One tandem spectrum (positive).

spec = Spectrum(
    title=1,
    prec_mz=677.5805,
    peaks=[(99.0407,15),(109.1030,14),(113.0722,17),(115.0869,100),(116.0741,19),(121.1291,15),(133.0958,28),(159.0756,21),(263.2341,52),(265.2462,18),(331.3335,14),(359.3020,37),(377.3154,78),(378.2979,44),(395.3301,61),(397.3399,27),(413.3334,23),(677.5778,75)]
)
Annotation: Fragments with one fitting formula: 133.0958 C5H13N2O2+, 115.0869 C5H11N2O+, 113.0722 C5H9N2O+. Retention time: 11.3 min.

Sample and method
Organism: Solanum tuberosum
Acquired on: maXis Impact
Preparation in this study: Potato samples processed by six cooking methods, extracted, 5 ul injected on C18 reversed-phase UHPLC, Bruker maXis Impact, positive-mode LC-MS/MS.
Study design: Metabolites of potato tubers were profiled by C18 LC-MS/MS in positive mode. Six potato types with white, red or purple flesh were compared after six processing methods (raw, baked, fried, chipped, microwaved, steamed), with three replicates each.
Run details: treatment: Steamed; method: C18 reversed-phase, positive polarity, maXis Impact; material: potato tuber; flesh color: Purple; strain: All Blue
Dataset: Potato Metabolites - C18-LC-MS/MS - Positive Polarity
Tags: Potato metabolites
Accession: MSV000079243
